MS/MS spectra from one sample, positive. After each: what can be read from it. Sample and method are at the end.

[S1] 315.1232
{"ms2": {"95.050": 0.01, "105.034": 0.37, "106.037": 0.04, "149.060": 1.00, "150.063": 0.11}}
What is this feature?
[M+H]+ of C18H18O5; best candidate, uncertain: Diethylene glycol dibenzoate, O=C(OCCOCCOC(=O)c1ccccc1)c1ccccc1. (p = 0.56). Retention time: 0.0 min.
Annotated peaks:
  149.060: C9H9O2+
  105.034: C7H5O+
Possible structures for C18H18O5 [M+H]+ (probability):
  Diethylene glycol dibenzoate, O=C(OCCOCCOC(=O)c1ccccc1)c1ccccc1, p=0.56
  something else, p=0.44

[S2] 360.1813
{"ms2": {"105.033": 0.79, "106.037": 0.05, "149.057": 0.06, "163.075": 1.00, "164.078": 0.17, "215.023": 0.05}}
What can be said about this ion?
[M+NH4]+ of C20H22O5; best candidate, uncertain: Di(propylene glycol) dibenzoate, CC(COCC(C)OC(=O)c1ccccc1)OC(=O)c1ccccc1. Likely class: Benzene and substituted derivatives. (p = 0.63). Retention time: 0.1 min.
Annotated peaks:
  163.075: C10H11O2+
  105.033: C7H5O+
Possible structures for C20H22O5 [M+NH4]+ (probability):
  Di(propylene glycol) dibenzoate, CC(COCC(C)OC(=O)c1ccccc1)OC(=O)c1ccccc1, p=0.63
  2-(2-benzoyloxypropoxy)propyl benzoate, CC(COC(=O)c1ccccc1)OCC(C)OC(=O)c1ccccc1, p=0.14
  2-(1-benzoyloxypropan-2-yloxy)propyl benzoate, CC(COC(=O)c1ccccc1)OC(C)COC(=O)c1ccccc1, p=0.06
  3-(3-benzoyloxypropoxy)propyl benzoate, O=C(OCCCOCCCOC(=O)c1ccccc1)c1ccccc1, p=0.04
  something else, p=0.13

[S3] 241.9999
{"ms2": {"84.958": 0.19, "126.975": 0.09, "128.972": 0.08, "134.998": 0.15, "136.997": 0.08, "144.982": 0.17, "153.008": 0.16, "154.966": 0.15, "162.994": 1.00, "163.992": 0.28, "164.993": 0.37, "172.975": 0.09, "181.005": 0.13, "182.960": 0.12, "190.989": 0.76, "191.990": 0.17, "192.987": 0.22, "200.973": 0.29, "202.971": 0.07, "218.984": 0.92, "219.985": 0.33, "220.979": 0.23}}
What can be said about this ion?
Reads as inorganic or metal-containing ion. (p = 0.80). Retention time: 0.2 min.

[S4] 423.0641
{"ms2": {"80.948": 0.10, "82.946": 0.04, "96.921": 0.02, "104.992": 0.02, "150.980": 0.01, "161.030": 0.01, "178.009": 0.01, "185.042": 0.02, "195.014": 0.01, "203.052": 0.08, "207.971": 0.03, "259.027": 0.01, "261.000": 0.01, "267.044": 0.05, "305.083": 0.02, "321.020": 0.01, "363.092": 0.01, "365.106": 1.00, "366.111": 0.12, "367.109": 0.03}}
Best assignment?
Reads as metal adduct ion. (p = 0.55). Retention time: 0.3 min.

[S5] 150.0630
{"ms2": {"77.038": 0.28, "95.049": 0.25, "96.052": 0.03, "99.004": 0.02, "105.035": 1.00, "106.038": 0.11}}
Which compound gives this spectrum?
The ion is C9H9O2+. What was isolated is the M+1 isotope of that ion. Retention time: 0.7 min.

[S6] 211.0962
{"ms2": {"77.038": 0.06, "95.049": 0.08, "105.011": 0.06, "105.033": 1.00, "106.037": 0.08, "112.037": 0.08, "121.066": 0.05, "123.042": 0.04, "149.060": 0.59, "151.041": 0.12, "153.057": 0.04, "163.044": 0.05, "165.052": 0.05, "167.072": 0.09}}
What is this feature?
[M+H]+ of C11H14O4, probably 2-(2-Hydroxyethoxy)ethyl benzoate, O=C(OCCOCCO)c1ccccc1. Likely class: Benzene and substituted derivatives. This scan alone may not settle the call. (p = 0.73). Retention time: 0.9 min.
Annotated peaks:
  149.060: C9H9O2+ (*CCOC(=O)c1ccccc1)
  105.033: C7H5O+ benzoyl
  95.049: C6H7O+
  77.038: C6H5+ phenyl
Possible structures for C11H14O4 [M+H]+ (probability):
  2-(2-Hydroxyethoxy)ethyl benzoate, O=C(OCCOCCO)c1ccccc1, p=0.73
  something else, p=0.27

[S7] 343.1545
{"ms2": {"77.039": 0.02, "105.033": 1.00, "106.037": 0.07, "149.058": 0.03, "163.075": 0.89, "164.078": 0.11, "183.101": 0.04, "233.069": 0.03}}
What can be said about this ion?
[M+H]+ of C20H22O5; best candidate, uncertain: Di(propylene glycol) dibenzoate, CC(COCC(C)OC(=O)c1ccccc1)OC(=O)c1ccccc1. Likely class: Benzene and substituted derivatives. (p = 0.60). Retention time: 1.1 min.
Annotated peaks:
  183.101: C10H15O3+
  163.075: C10H11O2+
  105.033: C7H5O+
Possible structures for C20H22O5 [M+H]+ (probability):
  Di(propylene glycol) dibenzoate, CC(COCC(C)OC(=O)c1ccccc1)OC(=O)c1ccccc1, p=0.60
  2-(2-benzoyloxypropoxy)propyl benzoate, CC(COC(=O)c1ccccc1)OCC(C)OC(=O)c1ccccc1, p=0.11
  3-(3-benzoyloxypropoxy)propyl benzoate, O=C(OCCCOCCCOC(=O)c1ccccc1)c1ccccc1, p=0.10
  2-(1-benzoyloxypropan-2-yloxy)propyl benzoate, CC(COC(=O)c1ccccc1)OC(C)COC(=O)c1ccccc1, p=0.09
  something else, p=0.10

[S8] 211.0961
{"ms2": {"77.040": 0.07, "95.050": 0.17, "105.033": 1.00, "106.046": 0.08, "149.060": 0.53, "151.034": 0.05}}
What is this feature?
[M+H]+ of C11H14O4, probably 2-(2-Hydroxyethoxy)ethyl benzoate, O=C(OCCOCCO)c1ccccc1. Likely class: Benzene and substituted derivatives. (p = 0.74). Retention time: 1.5 min.
Annotated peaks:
  149.060: C9H9O2+ (*CCOC(=O)c1ccccc1)
  105.033: C7H5O+ benzoyl
  95.050: C6H7O+
Possible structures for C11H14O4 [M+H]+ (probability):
  2-(2-Hydroxyethoxy)ethyl benzoate, O=C(OCCOCCO)c1ccccc1, p=0.74
  something else, p=0.26

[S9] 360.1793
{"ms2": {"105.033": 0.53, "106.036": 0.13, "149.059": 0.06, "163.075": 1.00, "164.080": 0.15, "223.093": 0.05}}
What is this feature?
[M+NH4]+ of C20H22O5; best candidate, uncertain: Di(propylene glycol) dibenzoate, CC(COCC(C)OC(=O)c1ccccc1)OC(=O)c1ccccc1. Likely class: Benzene and substituted derivatives. (p = 0.63). Retention time: 1.6 min.
Annotated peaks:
  163.075: C10H11O2+
  149.059: C9H9O2+
  105.033: C7H5O+
Possible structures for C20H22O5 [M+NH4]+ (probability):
  Di(propylene glycol) dibenzoate, CC(COCC(C)OC(=O)c1ccccc1)OC(=O)c1ccccc1, p=0.63
  2-(2-benzoyloxypropoxy)propyl benzoate, CC(COC(=O)c1ccccc1)OCC(C)OC(=O)c1ccccc1, p=0.14
  2-(1-benzoyloxypropan-2-yloxy)propyl benzoate, CC(COC(=O)c1ccccc1)OC(C)COC(=O)c1ccccc1, p=0.06
  3-(3-benzoyloxypropoxy)propyl benzoate, O=C(OCCCOCCCOC(=O)c1ccccc1)c1ccccc1, p=0.04
  something else, p=0.13

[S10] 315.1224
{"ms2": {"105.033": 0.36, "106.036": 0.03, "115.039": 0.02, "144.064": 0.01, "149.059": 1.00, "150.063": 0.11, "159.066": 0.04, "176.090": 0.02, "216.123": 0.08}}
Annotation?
[M+H]+ of C18H18O5; best candidate, uncertain: Diethylene glycol dibenzoate, O=C(OCCOCCOC(=O)c1ccccc1)c1ccccc1. (p = 0.56). Retention time: 1.6 min.
Annotated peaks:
  159.066: C7H11O4+
  149.059: C9H9O2+
  105.033: C7H5O+
Possible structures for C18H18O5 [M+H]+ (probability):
  Diethylene glycol dibenzoate, O=C(OCCOCCOC(=O)c1ccccc1)c1ccccc1, p=0.56
  something else, p=0.44

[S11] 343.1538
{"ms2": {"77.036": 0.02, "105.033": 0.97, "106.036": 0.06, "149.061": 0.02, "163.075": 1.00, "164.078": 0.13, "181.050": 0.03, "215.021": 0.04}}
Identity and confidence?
[M+H]+ of C20H22O5; best candidate, uncertain: Di(propylene glycol) dibenzoate, CC(COCC(C)OC(=O)c1ccccc1)OC(=O)c1ccccc1. Likely class: Benzene and substituted derivatives. (p = 0.61). Retention time: 1.7 min.
Annotated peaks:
  163.075: C10H11O2+
  105.033: C7H5O+
Possible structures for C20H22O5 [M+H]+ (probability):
  Di(propylene glycol) dibenzoate, CC(COCC(C)OC(=O)c1ccccc1)OC(=O)c1ccccc1, p=0.61
  2-(2-benzoyloxypropoxy)propyl benzoate, CC(COC(=O)c1ccccc1)OCC(C)OC(=O)c1ccccc1, p=0.11
  3-(3-benzoyloxypropoxy)propyl benzoate, O=C(OCCCOCCCOC(=O)c1ccccc1)c1ccccc1, p=0.10
  2-(1-benzoyloxypropan-2-yloxy)propyl benzoate, CC(COC(=O)c1ccccc1)OC(C)COC(=O)c1ccccc1, p=0.09
  something else, p=0.09

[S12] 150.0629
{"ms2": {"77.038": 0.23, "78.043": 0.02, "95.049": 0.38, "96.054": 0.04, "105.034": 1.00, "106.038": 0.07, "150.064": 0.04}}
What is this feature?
The ion is C9H9O2+. What was isolated is the M+1 isotope of that ion. (p = 0.96). Retention time: 1.8 min.

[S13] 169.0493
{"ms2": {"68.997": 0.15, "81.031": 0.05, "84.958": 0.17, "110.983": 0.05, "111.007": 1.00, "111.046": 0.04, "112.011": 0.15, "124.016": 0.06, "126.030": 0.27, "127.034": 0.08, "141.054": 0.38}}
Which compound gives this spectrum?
[M+H]+ of C8H8O4; best candidate, uncertain: 2,6-Dimethoxyquinone, COC1=CC(=O)C=C(OC)C1=O. Likely class: Organooxygen compounds. (p = 0.60). Retention time: 1.8 min.
Annotated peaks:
  141.054: C7H9O3+
  111.007: C5H3O3+
  68.997: C3HO2+
Possible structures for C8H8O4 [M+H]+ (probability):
  2,6-Dimethoxyquinone, COC1=CC(=O)C=C(OC)C1=O, p=0.60
  2,5-Dimethoxy-1,4-benzoquinone, COC1=CC(=O)C(OC)=CC1=O, p=0.14
  4,5-dimethoxycyclohexa-3,5-diene-1,2-dione, COC1=CC(=O)C(=O)C=C1OC, p=0.05
  3,5-dimethoxycyclohexa-3,5-diene-1,2-dione, COC1=CC(=O)C(=O)C(OC)=C1, p=0.04
  something else, p=0.17

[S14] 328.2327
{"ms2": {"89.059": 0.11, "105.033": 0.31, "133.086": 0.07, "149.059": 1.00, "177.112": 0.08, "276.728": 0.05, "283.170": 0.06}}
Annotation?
Ion formula probably C14H34NO7+. This spectrum alone may not be enough to confirm it. (p = 0.63). Retention time: 2.1 min.
Annotated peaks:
  177.112: C8H17O4+
  149.059: C9H9O2+
  133.086: C6H13O3+
  105.033: C7H5O+
  89.059: C4H9O2+
Possible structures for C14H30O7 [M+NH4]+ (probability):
  CCC(CO)(CO)COCCOCCOCCOCCO, p=0.22
  something else, p=0.78

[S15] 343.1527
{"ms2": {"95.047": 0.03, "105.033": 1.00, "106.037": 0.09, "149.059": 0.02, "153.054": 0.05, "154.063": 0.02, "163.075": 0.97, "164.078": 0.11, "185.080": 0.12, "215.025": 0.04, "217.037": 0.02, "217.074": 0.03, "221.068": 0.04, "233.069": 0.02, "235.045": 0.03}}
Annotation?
[M+H]+ of C20H22O5; best candidate, uncertain: Di(propylene glycol) dibenzoate, CC(COCC(C)OC(=O)c1ccccc1)OC(=O)c1ccccc1. Likely class: Benzene and substituted derivatives. (p = 0.60). Retention time: 2.2 min.
Annotated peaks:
  185.080: C9H13O4+
  163.075: C10H11O2+
  153.054: C8H9O3+
  105.033: C7H5O+
Possible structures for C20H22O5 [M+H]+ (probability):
  Di(propylene glycol) dibenzoate, CC(COCC(C)OC(=O)c1ccccc1)OC(=O)c1ccccc1, p=0.60
  2-(2-benzoyloxypropoxy)propyl benzoate, CC(COC(=O)c1ccccc1)OCC(C)OC(=O)c1ccccc1, p=0.11
  3-(3-benzoyloxypropoxy)propyl benzoate, O=C(OCCCOCCCOC(=O)c1ccccc1)c1ccccc1, p=0.10
  2-(1-benzoyloxypropan-2-yloxy)propyl benzoate, CC(COC(=O)c1ccccc1)OC(C)COC(=O)c1ccccc1, p=0.09
  something else, p=0.10

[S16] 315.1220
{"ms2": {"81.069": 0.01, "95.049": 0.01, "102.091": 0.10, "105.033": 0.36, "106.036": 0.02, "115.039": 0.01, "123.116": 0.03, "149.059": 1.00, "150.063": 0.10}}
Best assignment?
[M+H]+ of C18H18O5; best candidate, uncertain: Diethylene glycol dibenzoate, O=C(OCCOCCOC(=O)c1ccccc1)c1ccccc1. (p = 0.56). Retention time: 2.3 min.
Annotated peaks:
  149.059: C9H9O2+
  105.033: C7H5O+
Possible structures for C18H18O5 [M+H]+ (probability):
  Diethylene glycol dibenzoate, O=C(OCCOCCOC(=O)c1ccccc1)c1ccccc1, p=0.56
  something else, p=0.44

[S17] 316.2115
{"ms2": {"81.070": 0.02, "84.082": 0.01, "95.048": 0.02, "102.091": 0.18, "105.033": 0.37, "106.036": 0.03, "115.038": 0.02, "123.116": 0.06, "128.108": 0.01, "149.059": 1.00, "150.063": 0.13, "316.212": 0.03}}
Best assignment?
Likely formula C16H29NO5 ([M+H]+, ion C16H30NO5+). This scan alone may not settle the call. (p = 0.83). Retention time: 2.4 min.
Annotated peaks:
  316.212: precursor
  149.059: C9H9O2+
  123.116: C9H15+
  105.033: C7H5O+
  102.091: C5H12NO+
Possible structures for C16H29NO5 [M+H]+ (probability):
  COC(=O)CCC(=O)OCCN1C(C)(C)CC(O)CC1(C)C, p=0.09
  CC1(C)CC(OC(=O)CCCC(=O)O)CC(C)(C)N1CCO (in silico), p=0.03
  something else, p=0.88

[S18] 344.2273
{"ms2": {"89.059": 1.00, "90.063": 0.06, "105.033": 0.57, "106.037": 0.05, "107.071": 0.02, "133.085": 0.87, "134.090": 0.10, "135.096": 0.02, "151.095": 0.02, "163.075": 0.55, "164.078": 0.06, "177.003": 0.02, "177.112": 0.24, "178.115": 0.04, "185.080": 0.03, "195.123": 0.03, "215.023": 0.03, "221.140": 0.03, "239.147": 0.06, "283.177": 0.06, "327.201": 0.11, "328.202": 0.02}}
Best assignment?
[M+NH4]+ of C14H30O8, probably heptaethylene glycol, OCCOCCOCCOCCOCCOCCOCCO. Likely class: Organooxygen compounds. (p = 0.87). Retention time: 2.6 min.
Annotated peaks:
  327.201: C14H31O8+
  283.177: C12H27O7+ (*OCCOCCOCCOCCOCCOCCO)
  177.112: C8H17O4+ (*CCOCCOCCOCCO)
  163.075: C10H11O2+
  133.085: C6H13O3+ (*CCOCCOCCO)
  105.033: C7H5O+
  89.059: C4H9O2+ (*CCOCCO)
Possible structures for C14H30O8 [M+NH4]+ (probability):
  heptaethylene glycol, OCCOCCOCCOCCOCCOCCOCCO, p=0.87
  something else, p=0.13

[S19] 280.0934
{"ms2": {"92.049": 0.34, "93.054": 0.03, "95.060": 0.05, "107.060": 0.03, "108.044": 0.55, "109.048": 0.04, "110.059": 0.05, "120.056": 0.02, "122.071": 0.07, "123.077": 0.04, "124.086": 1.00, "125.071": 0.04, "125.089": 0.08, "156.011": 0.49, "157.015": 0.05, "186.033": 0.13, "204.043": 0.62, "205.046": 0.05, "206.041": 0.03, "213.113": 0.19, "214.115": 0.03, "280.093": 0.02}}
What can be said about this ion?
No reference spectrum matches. No confident formula. Low-mass fragments fit 124.086 C6H10N3+, 122.071 C6H8N3+, 92.049 C6H6N+. Retention time: 2.6 min.

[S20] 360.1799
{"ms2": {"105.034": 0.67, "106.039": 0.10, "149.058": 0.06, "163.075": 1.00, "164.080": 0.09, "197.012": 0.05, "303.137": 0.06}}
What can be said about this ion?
[M+NH4]+ of C20H22O5; best candidate, uncertain: Di(propylene glycol) dibenzoate, CC(COCC(C)OC(=O)c1ccccc1)OC(=O)c1ccccc1. Likely class: Benzene and substituted derivatives. (p = 0.63). Retention time: 2.7 min.
Annotated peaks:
  163.075: C10H11O2+
  105.034: C7H5O+
Possible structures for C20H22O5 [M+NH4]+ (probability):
  Di(propylene glycol) dibenzoate, CC(COCC(C)OC(=O)c1ccccc1)OC(=O)c1ccccc1, p=0.63
  2-(2-benzoyloxypropoxy)propyl benzoate, CC(COC(=O)c1ccccc1)OCC(C)OC(=O)c1ccccc1, p=0.14
  2-(1-benzoyloxypropan-2-yloxy)propyl benzoate, CC(COC(=O)c1ccccc1)OC(C)COC(=O)c1ccccc1, p=0.06
  3-(3-benzoyloxypropoxy)propyl benzoate, O=C(OCCCOCCCOC(=O)c1ccccc1)c1ccccc1, p=0.04
  something else, p=0.13

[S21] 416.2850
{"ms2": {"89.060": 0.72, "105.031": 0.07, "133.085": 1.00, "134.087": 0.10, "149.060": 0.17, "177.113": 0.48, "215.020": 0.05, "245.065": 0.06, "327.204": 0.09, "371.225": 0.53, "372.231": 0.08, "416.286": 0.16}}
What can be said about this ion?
Likely formula C18H38O9 ([M+NH4]+, ion C18H42NO9+). Likely class: Organooxygen compounds. (p = 0.82). Retention time: 2.8 min.
Annotated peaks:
  416.286: precursor
  177.113: C8H17O4+
  149.060: C9H9O2+
  133.085: C6H13O3+
  89.060: C4H9O2+
Possible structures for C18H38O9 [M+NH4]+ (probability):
  3,6,9,12,15,18,21,24-octaoxahexacosan-1-ol, CCOCCOCCOCCOCCOCCOCCOCCOCCO, p=0.41
  something else, p=0.59

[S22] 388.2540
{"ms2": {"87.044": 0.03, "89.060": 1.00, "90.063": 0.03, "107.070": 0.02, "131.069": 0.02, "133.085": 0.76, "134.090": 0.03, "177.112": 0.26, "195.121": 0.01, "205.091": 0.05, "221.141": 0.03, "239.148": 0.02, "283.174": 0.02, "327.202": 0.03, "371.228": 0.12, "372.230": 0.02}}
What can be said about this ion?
[M+NH4]+ of C16H34O9, probably Octaethylene glycol, OCCOCCOCCOCCOCCOCCOCCOCCO. Likely class: Organooxygen compounds. (p = 0.89). Retention time: 2.8 min.
Annotated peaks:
  371.228: C16H35O9+
  177.112: C8H17O4+ (*CCOCCOCCOCCO)
  133.085: C6H13O3+ (*CCOCCOCCO)
  89.060: C4H9O2+ (*CCOCCO)
Possible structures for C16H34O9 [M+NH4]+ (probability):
  Octaethylene glycol, OCCOCCOCCOCCOCCOCCOCCOCCO, p=0.89
  something else, p=0.11

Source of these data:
Species: Homo sapiens
Instrument: maXis
Preparation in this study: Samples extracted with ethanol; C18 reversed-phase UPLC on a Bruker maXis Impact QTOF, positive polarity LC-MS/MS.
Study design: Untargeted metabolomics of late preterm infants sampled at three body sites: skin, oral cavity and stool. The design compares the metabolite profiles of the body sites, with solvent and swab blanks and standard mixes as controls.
Clinical group: healthy late preterm infant
Method: C18 RP-UPLC maXis Impact positive mode
Material: oral cavity swab
Keywords: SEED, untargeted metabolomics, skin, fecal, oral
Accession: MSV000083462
